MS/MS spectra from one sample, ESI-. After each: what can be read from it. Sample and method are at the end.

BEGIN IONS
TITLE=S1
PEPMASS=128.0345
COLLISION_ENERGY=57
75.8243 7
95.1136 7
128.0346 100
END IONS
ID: Ion formula probably C5H6NO3-. A better scan would help confirm this. RT = 0.6 min

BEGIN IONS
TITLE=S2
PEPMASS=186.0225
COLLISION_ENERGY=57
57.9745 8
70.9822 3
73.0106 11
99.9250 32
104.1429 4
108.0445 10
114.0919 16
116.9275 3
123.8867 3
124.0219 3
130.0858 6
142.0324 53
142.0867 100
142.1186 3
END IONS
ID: Ion formula probably C7H8NO3S-. Some main peaks are unassigned, so the spectrum may be mixed. The spectrum may be mixed. RT = 0.6 min

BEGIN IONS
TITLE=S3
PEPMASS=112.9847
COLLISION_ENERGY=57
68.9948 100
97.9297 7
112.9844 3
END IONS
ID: [M-H]- of C2HF3O2; best candidate, uncertain: Trifluoroacetic acid, O=C(O)C(F)(F)F. (p = 0.60). RT = 0.6 min.
Structure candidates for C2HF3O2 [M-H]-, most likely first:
- 60% Trifluoroacetic acid, O=C(O)C(F)(F)F
- 40% something else
Fragment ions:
- 68.9948 = CF3- loss of CO2
- 112.9844 = C2F3O2- precursor

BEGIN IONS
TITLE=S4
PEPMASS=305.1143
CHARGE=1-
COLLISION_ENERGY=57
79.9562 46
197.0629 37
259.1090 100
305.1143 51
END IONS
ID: The ion is C15H17N2O5-. A better scan would help confirm this. (p = 0.94). RT = 0.6 min.
Fragment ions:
- 259.1090 = C14H15N2O3- loss of CH2O2
- 305.1143 = C15H17N2O5- precursor

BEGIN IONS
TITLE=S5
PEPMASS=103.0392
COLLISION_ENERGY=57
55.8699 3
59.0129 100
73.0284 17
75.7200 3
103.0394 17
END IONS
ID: The ion is C4H7O3-. (p = 1.00). RT = 0.6 min.
Fragment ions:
- 59.0129 = C2H3O2- loss of C2H4O
- 73.0284 = C3H5O2- loss of CH2O
- 103.0394 = C4H7O3- precursor

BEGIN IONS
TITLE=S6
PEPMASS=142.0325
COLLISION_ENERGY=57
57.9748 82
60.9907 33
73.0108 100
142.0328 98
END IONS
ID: C6H8NOS-; most likely C6H9NOS as [M-H]-. No structure assigned. (p = 0.72). RT = 0.6 min.
Structure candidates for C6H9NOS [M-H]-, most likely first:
- 14% 2,6-dimethyl-2,3-dihydro-1,3-thiazin-4-one, CC1=CC(=O)NC(C)S1
- 86% something else
Fragment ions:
- 57.9748 = CNS- loss of C5H8O
- 73.0108 = C3H5S- loss of C3H3NO
- 142.0328 = C6H8NOS- precursor

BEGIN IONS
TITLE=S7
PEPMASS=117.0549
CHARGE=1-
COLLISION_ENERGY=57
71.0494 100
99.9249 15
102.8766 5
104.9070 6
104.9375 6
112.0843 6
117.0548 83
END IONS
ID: Ion formula probably C5H9O3-. (p = 0.87). RT = 0.6 min.
Fragment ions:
- 71.0494 = C4H7O- loss of CH2O2
- 117.0548 = C5H9O3- precursor

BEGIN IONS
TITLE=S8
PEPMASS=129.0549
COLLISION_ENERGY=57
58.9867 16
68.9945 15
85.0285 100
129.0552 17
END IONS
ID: C6H9O3-; most likely C6H10O3 as [M-H]-. No structure assigned. (p = 0.87) The spectrum may be mixed. RT = 0.6 min.
Structure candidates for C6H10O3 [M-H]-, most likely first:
- 34% 2-Oxohexanoic acid, CCCCC(=O)C(=O)O
- 6% 4-hydroxy-2-methylidenepentanoic acid, C=C(CC(C)O)C(=O)O
- 5% 4-methyl-2-oxopentanoic acid, CC(C)CC(=O)C(=O)O
- 55% something else
Fragment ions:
- 85.0285 = C4H5O2- loss of C2H4O
- 129.0552 = C6H9O3- precursor

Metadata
Mass spectrometer: Thermo Q Exactive HF hybrid Orbitrap
Study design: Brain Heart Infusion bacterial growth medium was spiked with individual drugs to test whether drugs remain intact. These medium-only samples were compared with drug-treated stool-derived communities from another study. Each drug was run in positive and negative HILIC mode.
Run details: treatment: Tripelennaminehydrochloride; medium: Brain Heart Infusion; material: bacterial growth medium; run type: medium control; dose: 20 µM
Data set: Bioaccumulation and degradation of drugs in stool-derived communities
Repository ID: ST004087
